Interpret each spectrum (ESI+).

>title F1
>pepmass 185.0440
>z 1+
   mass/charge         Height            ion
       167.107             71
       157.123             51
       157.013            275 C6H5O5+ (C2H4 lost)
       149.096             67
       143.118             43
       140.006             28
       139.112             94
       139.003           1000
       134.005             29
       129.018             74 C5H5O4+ (C3H4O lost)
       126.091            365
       125.108             72
       125.096             40
       125.060             28
       121.101            154
       120.008             40
       115.039             21
       111.008            419 C5H3O3+ (C3H6O2 lost)
       107.086            160
        97.065             30
        95.086             34
        93.070             81
        87.044             44 C4H7O2+ (C4H2O3 lost)
        84.960             24
        83.086             26
        83.049             27
        81.070             43
        79.055            103        C6H7+
        71.050             75       C4H7O+
        69.070             38
        68.998            131       C3HO2+
        57.034             32
        55.055             23
END
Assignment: C8H9O5+; most likely C8H8O5 as [M+H]+. No structure assigned. It comes off at 135 s.

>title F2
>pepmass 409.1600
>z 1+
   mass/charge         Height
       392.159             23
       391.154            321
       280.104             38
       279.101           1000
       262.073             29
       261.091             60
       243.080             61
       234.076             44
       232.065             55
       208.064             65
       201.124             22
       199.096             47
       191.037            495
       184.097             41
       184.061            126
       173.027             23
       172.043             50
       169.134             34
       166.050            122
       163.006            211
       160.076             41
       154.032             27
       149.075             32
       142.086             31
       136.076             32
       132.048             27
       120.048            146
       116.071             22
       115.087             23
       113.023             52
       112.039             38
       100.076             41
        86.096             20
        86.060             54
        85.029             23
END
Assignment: Small ions: 113.023 C5H5O3+, 86.060 C4H8NO+. Formula: undetermined. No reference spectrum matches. It comes off at 109 s.

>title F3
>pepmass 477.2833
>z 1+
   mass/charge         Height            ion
       477.287             47 C27H41O7+ precursor
       421.158             28
       302.255             59
       301.252            633     C21H33O+
       284.245             98
       283.242           1000      C21H31+
       257.226             89      C19H29+
       227.180             34
       213.164             38
       201.164             90      C15H21+
       191.143             25
       189.163             48      C14H21+
       187.148             69      C14H19+
       179.143             32
       175.149             69      C13H19+
       173.132             77      C13H17+
       163.148             37
       161.133             74      C12H17+
       159.117             59      C12H15+
       159.029             58      C6H7O5+
       149.133             79      C11H17+
       147.117            106      C11H15+
       145.101             43      C11H13+
       135.117            107      C10H15+
       133.101             43      C10H13+
       121.101             68       C9H13+
       119.085             42       C9H11+
       109.101             55       C8H13+
       107.086             55       C8H11+
       105.070             32
        95.086             60       C7H11+
        93.070             41        C7H9+
        83.086             27
        81.070             87        C6H9+
END
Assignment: Tentative composition C27H41O7+. Class: Steroids and steroid derivatives. It comes off at 276 s.

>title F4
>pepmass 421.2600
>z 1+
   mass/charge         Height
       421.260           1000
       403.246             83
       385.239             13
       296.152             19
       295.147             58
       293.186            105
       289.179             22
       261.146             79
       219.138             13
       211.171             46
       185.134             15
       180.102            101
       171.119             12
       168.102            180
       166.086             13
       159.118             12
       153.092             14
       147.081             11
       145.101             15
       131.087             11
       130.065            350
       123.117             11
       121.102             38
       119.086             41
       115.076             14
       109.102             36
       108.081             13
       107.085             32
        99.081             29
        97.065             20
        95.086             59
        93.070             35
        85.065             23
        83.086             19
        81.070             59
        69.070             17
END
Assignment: Tentative composition C24H37O6+. This scan alone may not settle the call. It comes off at 252 s.

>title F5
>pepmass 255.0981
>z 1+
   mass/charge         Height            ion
       238.071             43 C11H12NO5+ (NH3 lost)
       237.124             70
       219.113             66
       213.124             63
       209.096            240
       195.048             21
       177.055             21
       176.126             38
       176.107             67
       175.123           1000
       167.118             30
       163.123             35
       158.097            159
       150.092            109     C9H12NO+
       149.116             47
       148.112            856     C10H14N+
       147.077             43   C5H11N2O3+
       146.097             26
       134.096             31
       132.081             24
       130.086             28
       130.050            907     C5H8NO3+
       129.066             66    C5H9N2O2+
       126.055            172     C6H8NO2+
       120.081             29
       109.029            489      C6H5O2+
       105.034            157       C7H5O+
       101.071             27
        96.081             25
        94.065             90       C6H8N+
        91.054             24
        84.081            171      C5H10N+
        84.045            340      C4H6NO+
        83.061             24
        82.065             46       C5H8N+
        81.034            115       C5H5O+
END
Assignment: The ion is C11H15N2O5+. Class: Carboxylic acids and derivatives. This scan alone may not settle the call. It comes off at 45 s.

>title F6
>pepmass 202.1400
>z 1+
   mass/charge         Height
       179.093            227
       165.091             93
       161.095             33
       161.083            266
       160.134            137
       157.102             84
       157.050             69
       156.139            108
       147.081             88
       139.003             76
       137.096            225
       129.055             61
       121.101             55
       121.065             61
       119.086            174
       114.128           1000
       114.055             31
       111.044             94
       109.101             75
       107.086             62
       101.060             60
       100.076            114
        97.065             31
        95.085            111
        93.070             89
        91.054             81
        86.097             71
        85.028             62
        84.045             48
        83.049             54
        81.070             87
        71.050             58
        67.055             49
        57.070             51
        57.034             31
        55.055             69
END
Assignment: Formula: undetermined. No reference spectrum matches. It comes off at 29 s.

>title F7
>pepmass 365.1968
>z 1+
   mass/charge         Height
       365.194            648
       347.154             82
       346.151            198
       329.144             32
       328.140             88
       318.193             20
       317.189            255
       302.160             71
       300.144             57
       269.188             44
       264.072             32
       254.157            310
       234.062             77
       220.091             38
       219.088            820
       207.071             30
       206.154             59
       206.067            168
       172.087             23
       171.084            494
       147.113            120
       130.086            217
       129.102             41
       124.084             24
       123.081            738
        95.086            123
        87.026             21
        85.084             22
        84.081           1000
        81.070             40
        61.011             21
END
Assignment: Small ions: 147.113 C6H15N2O2+, 95.086 C7H11+, 84.081 C5H10N+. Commonly read as 84.081 (lysine or pipecolate immonium), though other structures fit. Candidate ion formulas, none certain: C21H25N4O2+ 0.13. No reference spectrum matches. It comes off at 178 s.

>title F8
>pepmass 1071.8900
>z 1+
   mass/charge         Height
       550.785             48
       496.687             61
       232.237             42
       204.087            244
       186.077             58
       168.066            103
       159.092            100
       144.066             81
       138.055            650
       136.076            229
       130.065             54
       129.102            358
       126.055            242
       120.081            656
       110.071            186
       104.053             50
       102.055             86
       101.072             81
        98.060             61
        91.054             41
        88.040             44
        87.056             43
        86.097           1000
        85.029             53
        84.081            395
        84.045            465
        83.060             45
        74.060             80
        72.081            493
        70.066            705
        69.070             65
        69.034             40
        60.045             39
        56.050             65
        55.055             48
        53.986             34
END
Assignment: Small ions: 168.066 C8H10NO3+, 159.092 C10H11N2+, 144.066 C6H10NO3+, 138.055 C7H8NO2+, 136.076 C8H10NO+, 130.065 C9H8N+, 120.081 C8H10N+, 102.055 C4H8NO2+, 101.072 C4H9N2O+, 86.097 C5H12N+, 85.029 C4H5O2+, 84.081 C5H10N+, 84.045 C4H6NO+, 74.060 C3H8NO+, 72.081 C4H10N+, 70.066 C4H8N+, 69.070 C5H9+, 56.050 C3H6N+. Commonly read as 136.076 (tyrosine immonium), 120.081 (phenylalanine immonium), 86.097 (leucine or isoleucine immonium), though other structures fit. Formula: undetermined. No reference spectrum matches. It comes off at 283 s.

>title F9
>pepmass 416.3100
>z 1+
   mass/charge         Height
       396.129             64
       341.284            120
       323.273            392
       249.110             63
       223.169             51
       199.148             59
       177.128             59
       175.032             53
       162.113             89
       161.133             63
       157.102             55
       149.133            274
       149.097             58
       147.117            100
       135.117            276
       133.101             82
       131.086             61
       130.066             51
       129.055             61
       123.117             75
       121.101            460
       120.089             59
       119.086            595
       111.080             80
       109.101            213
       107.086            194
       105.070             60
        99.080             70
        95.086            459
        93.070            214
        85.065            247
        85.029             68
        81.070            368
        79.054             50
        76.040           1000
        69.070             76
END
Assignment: Small ions: 161.133 C12H17+, 157.102 C12H13+, 149.133 C11H17+, 147.117 C11H15+, 135.117 C10H15+, 133.101 C10H13+, 131.086 C10H11+, 130.066 C9H8N+, 129.055 C6H9O3+, 123.117 C9H15+, 121.101 C9H13+, 119.086 C9H11+, 109.101 C8H13+, 107.086 C8H11+, 105.070 C8H9+, 95.086 C7H11+, 93.070 C7H9+, 85.029 C4H5O2+, 81.070 C6H9+, 76.040 C2H6NO2+, 69.070 C5H9+. Formula: undetermined. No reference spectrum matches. It comes off at 278 s.

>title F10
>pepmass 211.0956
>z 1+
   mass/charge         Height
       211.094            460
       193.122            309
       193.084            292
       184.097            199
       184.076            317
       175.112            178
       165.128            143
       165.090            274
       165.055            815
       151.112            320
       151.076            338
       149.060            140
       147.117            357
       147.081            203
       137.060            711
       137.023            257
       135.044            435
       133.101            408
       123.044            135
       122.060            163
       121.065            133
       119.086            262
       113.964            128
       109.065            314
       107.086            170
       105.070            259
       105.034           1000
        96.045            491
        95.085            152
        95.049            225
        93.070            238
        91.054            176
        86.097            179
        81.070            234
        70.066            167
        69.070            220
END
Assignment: Neutral losses: CH2O2 to 165.090, C2H6O to 165.055, C2H4O2 to 151.076. Small ions: 151.112 C10H15O+, 133.101 C10H13+, 123.044 C7H7O2+, 121.065 C8H9O+, 119.086 C9H11+, 109.065 C7H9O+, 107.086 C8H11+, 105.070 C8H9+, 95.085 C7H11+, 95.049 C6H7O+, 93.070 C7H9+, 91.054 C7H7+, 81.070 C6H9+, 70.066 C4H8N+, 69.070 C5H9+. Commonly read as 91.054 (benzyl or tropylium), 70.066 (proline immonium), though other structures fit. Formula: undetermined. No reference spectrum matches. It comes off at 90 s.

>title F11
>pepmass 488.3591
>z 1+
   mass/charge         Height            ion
       471.330            258 C26H47O7+ (NH3 lost)
       459.755             68
       419.178            119
       406.151             73
       359.208            318 C18H31O7+ (*c1ccc(OCCOCCOCCOCCOCCOCCO)cc1)
       294.306             66
       277.216            240
       242.285            106     C16H36N+
       233.191            125 C16H25O+ (*CCOc1ccc(C(C)(C)CC(C)(C)C)cc1)
       228.928             73
       209.118             93    C12H17O3+
       177.112             75
       169.101             79      C13H13+
       165.091            304    C10H13O2+
       148.005            122
       133.086            482
       121.065            336       C8H9O+
        89.060           1000
        80.869             67
        57.070            498 C4H9+ (*C(C)(C)C)
END
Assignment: [M+NH4]+ of C26H46O7, probably CC(C)(C)CC(C)(C)c1ccc(OCCOCCOCCOCCOCCOCCO)cc1. Class: Benzene and substituted derivatives. It comes off at 315 s.
Ranked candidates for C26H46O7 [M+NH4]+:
  CC(C)(C)CC(C)(C)c1ccc(OCCOCCOCCOCCOCCOCCO)cc1 (76%)
  something else (24%)

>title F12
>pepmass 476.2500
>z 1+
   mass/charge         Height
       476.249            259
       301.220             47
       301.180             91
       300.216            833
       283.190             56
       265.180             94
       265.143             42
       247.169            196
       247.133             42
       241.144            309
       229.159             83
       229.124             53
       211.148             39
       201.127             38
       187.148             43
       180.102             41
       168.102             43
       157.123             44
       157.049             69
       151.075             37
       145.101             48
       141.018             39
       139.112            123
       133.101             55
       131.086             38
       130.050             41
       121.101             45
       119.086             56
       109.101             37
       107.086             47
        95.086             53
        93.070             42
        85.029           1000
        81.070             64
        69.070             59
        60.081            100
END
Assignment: Neutral losses: C6H8O6 to 300.216. Candidate ion formulas, none certain: C22H38NO10+ 0.82. Under C22H38NO10+: fragment formulas: 301.180 C19H25O3+, 300.216 C16H30NO4+, 283.190 C16H27O4+, 265.180 C16H25O3+, 265.143 C15H21O4+, 247.169 C16H23O2+, 247.133 C15H19O3+, 241.144 C13H21O4+, 229.159 C16H21O+, 229.124 C15H17O2+, 187.148 C14H19+, 180.102 C10H14NO2+, 168.102 C9H14NO2+, 157.123 C9H17O2+, 157.049 C7H9O4+, 145.101 C11H13+, 139.112 C9H15O+, 133.101 C10H13+, 121.101 C9H13+, 119.086 C9H11+, 107.086 C8H11+, 95.086 C7H11+, 93.070 C7H9+, 85.029 C4H5O2+, 81.070 C6H9+, 69.070 C5H9+. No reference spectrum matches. It comes off at 175 s.

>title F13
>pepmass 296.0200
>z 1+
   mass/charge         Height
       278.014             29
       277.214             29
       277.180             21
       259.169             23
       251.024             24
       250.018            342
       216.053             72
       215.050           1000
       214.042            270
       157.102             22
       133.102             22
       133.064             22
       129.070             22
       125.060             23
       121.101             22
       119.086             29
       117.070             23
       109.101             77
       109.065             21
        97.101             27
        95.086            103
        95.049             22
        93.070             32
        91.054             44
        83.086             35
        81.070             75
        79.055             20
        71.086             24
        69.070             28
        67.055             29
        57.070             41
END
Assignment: Small ions: 95.086 C7H11+, 81.070 C6H9+. Formula: undetermined. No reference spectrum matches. It comes off at 25 s.

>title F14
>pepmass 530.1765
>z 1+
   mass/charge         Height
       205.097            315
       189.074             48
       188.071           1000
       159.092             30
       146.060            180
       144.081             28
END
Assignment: Candidate ion formulas, none certain: C25H28N3O10+ 0.11. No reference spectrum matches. It comes off at 58 s.

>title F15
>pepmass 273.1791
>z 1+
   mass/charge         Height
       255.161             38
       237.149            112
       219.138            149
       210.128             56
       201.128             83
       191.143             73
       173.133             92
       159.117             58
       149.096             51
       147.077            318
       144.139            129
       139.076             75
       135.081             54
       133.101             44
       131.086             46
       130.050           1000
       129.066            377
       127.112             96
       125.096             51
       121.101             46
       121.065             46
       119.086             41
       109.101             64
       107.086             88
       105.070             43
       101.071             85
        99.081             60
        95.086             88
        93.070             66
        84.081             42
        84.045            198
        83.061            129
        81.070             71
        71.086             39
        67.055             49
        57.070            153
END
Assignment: Small ions: 147.077 C5H11N2O3+, 144.139 C8H18NO+, 129.066 C5H9N2O2+, 109.101 C8H13+, 107.086 C8H11+, 101.071 C4H9N2O+, 99.081 C6H11O+, 95.086 C7H11+, 93.070 C7H9+, 57.070 C4H9+. Formula: undetermined. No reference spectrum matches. It comes off at 188 s.

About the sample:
Source: Homo sapiens
Acquired on: Q Exactive
Sample metadata: extract: methanol; clinical group: healthy; method: C18 positive ESI, Q Exactive; material: urine
Project: Amerindians UrbanizationGradient
